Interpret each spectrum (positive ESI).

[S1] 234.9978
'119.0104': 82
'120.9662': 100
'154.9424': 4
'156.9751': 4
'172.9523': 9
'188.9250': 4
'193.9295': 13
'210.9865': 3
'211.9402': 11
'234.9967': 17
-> Likely inorganic or metal-containing ion. RT 15 s.

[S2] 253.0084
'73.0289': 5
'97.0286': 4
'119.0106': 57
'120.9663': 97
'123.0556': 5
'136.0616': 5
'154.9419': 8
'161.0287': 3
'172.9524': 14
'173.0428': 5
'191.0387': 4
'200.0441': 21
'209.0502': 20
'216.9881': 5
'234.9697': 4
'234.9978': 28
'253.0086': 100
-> C5H11NaO8P+; most likely C5H11O8P as [M+Na]+. No structure assigned. RT 16 s.

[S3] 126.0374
'55.0548': 3 <C4H7+ (loss of C2HNS)>
'56.9654': 3
'58.9955': 10 <C2H3S+ (loss of C4H5N)>
'65.0390': 35 <C5H5+ (loss of CH3NS)>
'68.0499': 13 <C4H6N+ (loss of C2H2S)>
'71.9523': 4
'81.0338': 7
'82.0654': 2
'84.9599': 58
'85.0109': 16 <C4H5S+ (loss of C2H3N)>
'97.0110': 6 <C5H5S+ (loss of CH3N)>
'97.0286': 3
'98.0061': 14 <C4H4NS+ (loss of C2H4)>
'99.0265': 44 <C5H7S+ (loss of HCN)>
'102.9704': 11
'109.0286': 15
'110.0350': 10
'116.0166': 4
'120.9813': 3
'126.0374': 100 <precursor>
-> C6H8NS+; most likely C6H7NS as [M+H]+. No structure assigned. RT 17 s.

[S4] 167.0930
'81.0450': 32 <C4H5N2+ (loss of C3H6N2O)>
'84.9599': 12
'102.9704': 2
'122.0715': 46 <C6H8N3+ (loss of CH3NO)>
'139.0981': 72 <C6H11N4+ (loss of CO)>
'140.0823': 4 <C6H10N3O+ (loss of HCN)>
'140.1021': 2
'144.9978': 3
'167.0931': 100 <precursor>
-> Tentatively 4-amino-5-formamidomethyl-2-methylpyrimidine, Cc1ncc(CNC=O)c(N)n1 (C7H10N4O, [M+H]+). RT 18 s.
Candidates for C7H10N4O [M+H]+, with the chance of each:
- 4-amino-5-formamidomethyl-2-methylpyrimidine, Cc1ncc(CNC=O)c(N)n1: 0.65
- something else: 0.35

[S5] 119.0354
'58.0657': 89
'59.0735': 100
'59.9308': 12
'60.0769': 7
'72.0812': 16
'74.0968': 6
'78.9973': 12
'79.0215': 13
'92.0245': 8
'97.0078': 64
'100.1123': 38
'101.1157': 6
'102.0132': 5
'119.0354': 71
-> Tentative composition C5H3N4+. Another ion of the same compound would help confirm this. RT 18 s.

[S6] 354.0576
'81.0338': 100 <C5H5O+>
'97.0287': 23 <C5H5O2+>
'115.0619': 18
'121.0261': 5 <C5H6NaO2+>
'126.0299': 5 <C4H4N3O2+>
'128.0456': 11 <C4H6N3O2+>
'142.0610': 4 <C5H8N3O2+>
'143.0566': 55 <C4H7N4O2+>
'158.0440': 81
'200.9926': 32 <C5H7NaO5P+>
'219.0034': 10
'234.0975': 3
-> Tentatively Deoxyadenosine monophosphate, Nc1ncnc2c1ncn2C1CC(O)C(COP(=O)(O)O)O1 (C10H14N5O6P, [M+Na]+). RT 18 s.
Candidates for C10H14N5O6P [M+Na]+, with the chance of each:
- Deoxyadenosine monophosphate, Nc1ncnc2c1ncn2C1CC(O)C(COP(=O)(O)O)O1: 0.53
- Nc1ncc2ncn(C3CC(O)C(COP(=O)(O)O)O3)c2n1: 0.12
- something else: 0.35

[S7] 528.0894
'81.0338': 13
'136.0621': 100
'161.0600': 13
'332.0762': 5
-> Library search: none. No formula scored well. RT 20 s.

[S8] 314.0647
'81.0337': 28 <C5H5O+>
'136.0620': 100 <C5H6N5+>
'154.9417': 4
'167.1127': 3
'172.9528': 4
'254.1610': 3
'268.9735': 6
'286.9858': 5
'299.1863': 3
'314.0651': 18 <precursor>
-> Tentatively 2'-Deoxyadenosine cyclic 3',5'-(hydrogen phosphate), Nc1ncnc2c1ncn2C1CC2OP(=O)(O)OCC2O1 (C10H12N5O5P, [M+H]+). RT 21 s.
Candidates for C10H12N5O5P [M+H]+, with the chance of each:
- 2'-Deoxyadenosine cyclic 3',5'-(hydrogen phosphate), Nc1ncnc2c1ncn2C1CC2OP(=O)(O)OCC2O1: 0.57
- something else: 0.43

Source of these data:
MS platform: Q Exactive
Material: Sigma chemical standard mixture
Method: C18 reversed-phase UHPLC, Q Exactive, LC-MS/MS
Run type: standard
Project: ONR - Primary - Standards
